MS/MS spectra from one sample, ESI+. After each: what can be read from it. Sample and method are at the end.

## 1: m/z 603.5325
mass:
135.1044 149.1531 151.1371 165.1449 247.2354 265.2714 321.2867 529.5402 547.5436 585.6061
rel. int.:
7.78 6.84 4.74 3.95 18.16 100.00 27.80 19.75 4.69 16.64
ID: Best ion formula, uncertain: C39H71O4+. tR 57.3 min.

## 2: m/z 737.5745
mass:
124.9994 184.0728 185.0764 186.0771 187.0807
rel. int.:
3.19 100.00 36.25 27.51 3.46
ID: Best ion formula, uncertain: C39H82N2O8P+. A better scan would help confirm this. tR 55.5 min.
Peak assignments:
  m/z 184.0728 C5H15NO4P+

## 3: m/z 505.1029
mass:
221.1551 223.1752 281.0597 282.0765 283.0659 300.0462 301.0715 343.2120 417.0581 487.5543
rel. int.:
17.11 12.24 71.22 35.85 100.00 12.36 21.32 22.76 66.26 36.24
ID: Reads as siloxane background ion. A better scan would help confirm this. tR 56.0 min.

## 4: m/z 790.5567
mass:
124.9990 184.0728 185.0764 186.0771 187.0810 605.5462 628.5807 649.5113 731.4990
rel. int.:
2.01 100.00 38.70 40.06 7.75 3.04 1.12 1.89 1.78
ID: Likely formula C42H80NO10P ([M+H]+, ion C42H81NO10P+). Likely class: Glycerophospholipids. A better scan would help confirm this. tR 56.7 min.
Peak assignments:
  m/z 184.0728 C5H15NO4P+

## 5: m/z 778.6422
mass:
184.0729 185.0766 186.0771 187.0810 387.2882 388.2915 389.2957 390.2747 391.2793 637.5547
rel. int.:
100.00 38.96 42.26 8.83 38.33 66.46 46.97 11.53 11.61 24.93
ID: No confident match or formula. tR 57.7 min.

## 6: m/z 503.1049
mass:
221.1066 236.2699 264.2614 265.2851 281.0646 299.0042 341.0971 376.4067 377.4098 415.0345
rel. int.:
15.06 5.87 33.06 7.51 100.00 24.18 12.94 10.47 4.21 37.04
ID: Reads as siloxane background ion. A better scan would help confirm this. tR 56.7 min.

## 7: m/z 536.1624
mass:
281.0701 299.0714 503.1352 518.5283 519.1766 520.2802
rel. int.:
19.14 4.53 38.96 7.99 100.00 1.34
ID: Reads as siloxane background ion. A better scan would help confirm this. tR 56.6 min.

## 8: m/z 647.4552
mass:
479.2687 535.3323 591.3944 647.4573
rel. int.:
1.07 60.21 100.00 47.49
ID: [M+H]+ of C42H63O3P; best candidate, uncertain: Irgafos 168, CC(C)(C)c1ccc(OP(Oc2ccc(C(C)(C)C)cc2C(C)(C)C)Oc2ccc(C(C)(C)C)cc2C(C)(C)C)c(C(C)(C)C)c1. Likely class: Benzene and substituted derivatives. tR 57.2 min.
Possible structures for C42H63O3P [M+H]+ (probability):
  Irgafos 168, CC(C)(C)c1ccc(OP(Oc2ccc(C(C)(C)C)cc2C(C)(C)C)Oc2ccc(C(C)(C)C)cc2C(C)(C)C)c(C(C)(C)C)c1 (0.51)
  tris(3,5-ditert-butylphenyl) phosphite, CC(C)(C)c1cc(OP(Oc2cc(C(C)(C)C)cc(C(C)(C)C)c2)Oc2cc(C(C)(C)C)cc(C(C)(C)C)c2)cc(C(C)(C)C)c1 (0.05)
  tris(2,6-ditert-butylphenyl) phosphite, CC(C)(C)c1cccc(C(C)(C)C)c1OP(Oc1c(C(C)(C)C)cccc1C(C)(C)C)Oc1c(C(C)(C)C)cccc1C(C)(C)C (0.04)
  something else (0.40)
Peak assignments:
  m/z 535.3323 C34H48O3P+
  m/z 591.3944 C38H56O3P+ (loss of C4H8)
  m/z 647.4573 C42H64O3P+ precursor

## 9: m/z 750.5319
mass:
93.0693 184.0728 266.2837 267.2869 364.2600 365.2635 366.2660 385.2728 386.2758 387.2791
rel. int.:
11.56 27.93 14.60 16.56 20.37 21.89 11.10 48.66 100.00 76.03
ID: Low-mass fragments fit 93.0693 C7H9+. tR 55.0 min.

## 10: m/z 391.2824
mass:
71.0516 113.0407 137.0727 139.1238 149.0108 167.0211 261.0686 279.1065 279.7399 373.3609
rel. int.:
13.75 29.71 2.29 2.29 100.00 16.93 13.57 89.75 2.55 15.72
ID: Composition C24H39O4+; not identified further. A better scan would help confirm this. Much of the strong signal is not assigned to this ion. tR 54.9 min.

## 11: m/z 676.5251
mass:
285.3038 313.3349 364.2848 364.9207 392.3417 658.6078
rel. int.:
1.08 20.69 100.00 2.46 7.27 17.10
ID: Likely formula C37H74NO7P ([M+H]+, ion C37H75NO7P+). Likely class: Glycerophospholipids. A better scan would help confirm this. tR 58.1 min.
Peak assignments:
  m/z 364.2848 C22H38NO3+

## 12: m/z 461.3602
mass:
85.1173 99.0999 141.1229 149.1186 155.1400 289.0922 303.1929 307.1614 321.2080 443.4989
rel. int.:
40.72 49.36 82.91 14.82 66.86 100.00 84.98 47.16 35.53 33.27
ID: Best ion formula, uncertain: C29H49O4+. Much of the strong signal is not assigned to this ion. tR 55.0 min.

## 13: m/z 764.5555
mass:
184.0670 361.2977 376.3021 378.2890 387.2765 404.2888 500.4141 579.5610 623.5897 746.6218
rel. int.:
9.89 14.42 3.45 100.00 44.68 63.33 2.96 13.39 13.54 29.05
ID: Composition C44H79NO7P+; not identified further. Likely class: Glycerophospholipids. A better scan would help confirm this. tR 57.6 min.
Peak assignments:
  m/z 361.2977 C23H39NO2+•
  m/z 387.2765 C24H37NO3+•

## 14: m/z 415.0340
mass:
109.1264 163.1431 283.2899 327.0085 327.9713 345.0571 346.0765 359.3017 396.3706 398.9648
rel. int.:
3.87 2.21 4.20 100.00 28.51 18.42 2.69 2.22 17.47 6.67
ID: Reads as inorganic or metal-containing ion. A better scan would help confirm this. tR 55.7 min.

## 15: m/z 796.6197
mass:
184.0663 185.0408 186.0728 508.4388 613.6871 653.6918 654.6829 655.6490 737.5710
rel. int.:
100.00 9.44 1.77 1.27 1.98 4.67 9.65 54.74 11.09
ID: Best ion formula, uncertain: C46H87NO7P+. A better scan would help confirm this. tR 57.0 min.

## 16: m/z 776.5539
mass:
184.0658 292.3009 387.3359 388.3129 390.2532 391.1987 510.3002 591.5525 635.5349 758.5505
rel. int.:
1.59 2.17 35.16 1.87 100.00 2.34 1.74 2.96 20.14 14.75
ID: Likely formula C45H78NO7P ([M+H]+, ion C45H79NO7P+). Likely class: Glycerophospholipids. A better scan would help confirm this. tR 56.4 min.

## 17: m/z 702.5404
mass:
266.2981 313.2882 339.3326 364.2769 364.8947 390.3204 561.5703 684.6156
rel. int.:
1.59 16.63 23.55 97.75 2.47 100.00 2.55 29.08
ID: Best ion formula, uncertain: C39H77NO7P+. A better scan would help confirm this. tR 58.0 min.

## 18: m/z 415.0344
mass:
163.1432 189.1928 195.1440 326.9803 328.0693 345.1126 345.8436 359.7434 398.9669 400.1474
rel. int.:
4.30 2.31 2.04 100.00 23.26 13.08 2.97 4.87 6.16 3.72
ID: Reads as inorganic or metal-containing ion. A better scan would help confirm this. tR 56.7 min.

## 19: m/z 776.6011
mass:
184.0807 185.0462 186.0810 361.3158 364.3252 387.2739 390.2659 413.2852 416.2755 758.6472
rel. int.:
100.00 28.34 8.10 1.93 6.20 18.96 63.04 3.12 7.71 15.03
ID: Likely formula C46H81NO8 ([M+H]+, ion C46H82NO8+). A better scan would help confirm this. tR 57.4 min.
Peak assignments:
  m/z 184.0807 C5H14NO6+
  m/z 185.0462 C11H7NO2+•
  m/z 387.2739 C21H39O6+

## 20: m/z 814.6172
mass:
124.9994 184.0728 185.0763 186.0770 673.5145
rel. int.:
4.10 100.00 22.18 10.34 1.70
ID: [M+H]+ of PC 38:3, C46H86NO8P. The selected precursor is its M+2 isotope peak. tR 56.9 min.

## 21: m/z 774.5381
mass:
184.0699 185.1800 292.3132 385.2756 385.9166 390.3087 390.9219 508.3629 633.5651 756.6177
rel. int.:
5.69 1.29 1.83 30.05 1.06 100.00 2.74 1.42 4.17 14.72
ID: Composition C45H77NO7P+; not identified further. A better scan would help confirm this. Much of the strong signal is not assigned to this ion. tR 55.7 min.

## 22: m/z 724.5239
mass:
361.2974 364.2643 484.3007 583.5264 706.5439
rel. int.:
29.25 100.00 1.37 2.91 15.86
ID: Best ion formula, uncertain: C41H75NO7P+. tR 56.5 min.

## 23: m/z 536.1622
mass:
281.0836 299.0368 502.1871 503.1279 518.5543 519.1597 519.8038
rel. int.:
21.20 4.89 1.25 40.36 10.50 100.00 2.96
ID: Reads as siloxane background ion. A better scan would help confirm this. tR 55.5 min.

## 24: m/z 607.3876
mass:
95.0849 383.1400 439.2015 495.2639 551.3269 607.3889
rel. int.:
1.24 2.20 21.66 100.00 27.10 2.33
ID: Likely formula C38H55O4P ([M+H]+, ion C38H56O4P+). Likely class: Organic phosphoric acids and derivatives. tR 55.7 min.
Possible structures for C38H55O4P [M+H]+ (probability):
  CC(C)(C)c1ccc(OP(=O)(Oc2ccc(C(C)(C)C)cc2C(C)(C)C)Oc2ccc(C(C)(C)C)cc2C(C)(C)C)cc1 (in silico) (0.16)
  (2-tert-butylphenyl) bis(2,4-ditert-butylphenyl) phosphate, CC(C)(C)c1ccc(OP(=O)(Oc2ccccc2C(C)(C)C)Oc2ccc(C(C)(C)C)cc2C(C)(C)C)c(C(C)(C)C)c1 (0.04)
  something else (0.80)
Peak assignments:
  m/z 439.2015 C26H32O4P+
  m/z 495.2639 C30H40O4P+
  m/z 551.3269 C34H48O4P+ (loss of C4H8)
  m/z 607.3889 C38H56O4P+ precursor

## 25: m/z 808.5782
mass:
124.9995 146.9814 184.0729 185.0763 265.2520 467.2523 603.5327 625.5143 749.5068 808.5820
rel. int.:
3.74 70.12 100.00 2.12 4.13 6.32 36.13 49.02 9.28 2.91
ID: Best ion formula, uncertain: C44H84NNaO8P+. Likely class: Glycerophospholipids. A better scan would help confirm this. tR 56.5 min.
Peak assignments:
  m/z 146.9814 C2H5NaO4P+
  m/z 265.2520 C18H33O+
  m/z 467.2523 C23H41NaO6P+
  m/z 603.5327 C39H71O4+
  m/z 749.5068 C41H75NaO8P+ (loss of C3H9N)
  m/z 808.5820 C44H84NNaO8P+ precursor

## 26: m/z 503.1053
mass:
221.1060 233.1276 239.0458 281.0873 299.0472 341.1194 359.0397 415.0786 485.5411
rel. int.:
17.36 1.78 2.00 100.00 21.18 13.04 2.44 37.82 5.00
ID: Reads as siloxane background ion. A better scan would help confirm this. tR 55.6 min.

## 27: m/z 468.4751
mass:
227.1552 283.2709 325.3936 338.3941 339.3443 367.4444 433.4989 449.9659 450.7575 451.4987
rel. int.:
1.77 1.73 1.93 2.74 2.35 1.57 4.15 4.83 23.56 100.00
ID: Best ion formula, uncertain: C30H62NO2+. A better scan would help confirm this. Much of the strong signal is not assigned to this ion. tR 56.8 min.

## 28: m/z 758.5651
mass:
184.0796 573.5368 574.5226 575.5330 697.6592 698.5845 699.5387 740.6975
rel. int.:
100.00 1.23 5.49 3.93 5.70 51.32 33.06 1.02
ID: Best ion formula, uncertain: C42H81NO8P+. A better scan would help confirm this. Much of the strong signal is not assigned to this ion. tR 55.4 min.

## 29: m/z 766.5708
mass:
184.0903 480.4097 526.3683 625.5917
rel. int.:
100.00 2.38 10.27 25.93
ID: Best ion formula, uncertain: C44H81NO7P+. tR 55.4 min.

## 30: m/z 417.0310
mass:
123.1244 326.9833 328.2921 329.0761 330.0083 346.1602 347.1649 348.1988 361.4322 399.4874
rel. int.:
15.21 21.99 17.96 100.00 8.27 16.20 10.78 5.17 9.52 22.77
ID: Reads as inorganic or metal-containing ion. A better scan would help confirm this. tR 56.2 min.

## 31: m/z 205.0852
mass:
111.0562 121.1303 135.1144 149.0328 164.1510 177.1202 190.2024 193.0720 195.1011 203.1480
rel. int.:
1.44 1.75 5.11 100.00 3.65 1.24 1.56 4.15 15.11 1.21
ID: Best ion formula, uncertain: C12H13O3+. A better scan would help confirm this. Much of the strong signal is not assigned to this ion. tR 56.0 min.

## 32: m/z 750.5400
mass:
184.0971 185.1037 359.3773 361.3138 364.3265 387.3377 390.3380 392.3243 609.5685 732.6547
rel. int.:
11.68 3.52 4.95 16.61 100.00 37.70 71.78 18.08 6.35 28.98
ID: Best ion formula, uncertain: C43H77NO7P+. A better scan would help confirm this. tR 57.1 min.

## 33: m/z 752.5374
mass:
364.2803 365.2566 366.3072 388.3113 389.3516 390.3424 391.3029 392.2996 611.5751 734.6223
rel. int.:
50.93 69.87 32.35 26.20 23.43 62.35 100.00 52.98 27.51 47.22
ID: Best ion formula, uncertain: C43H77NO7P+. The selected precursor is its M+2 isotope peak. tR 56.0 min.

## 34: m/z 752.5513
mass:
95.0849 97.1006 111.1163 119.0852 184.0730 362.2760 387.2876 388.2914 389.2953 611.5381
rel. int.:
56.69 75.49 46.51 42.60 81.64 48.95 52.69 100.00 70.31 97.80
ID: Low-mass fragments fit 119.0852 C9H11+, 111.1163 C8H15+, 97.1006 C7H13+, 95.0849 C7H11+. tR 57.0 min.

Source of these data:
Sample origin: Homo sapiens
Acquired on: LTQ Orbitrap Velos
Material: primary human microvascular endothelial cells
Treatment: icMERS-CoV infection
Extract: MPLEx chloroform phase (lipids)
Method: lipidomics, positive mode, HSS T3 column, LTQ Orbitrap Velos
Time: 24 h
Study: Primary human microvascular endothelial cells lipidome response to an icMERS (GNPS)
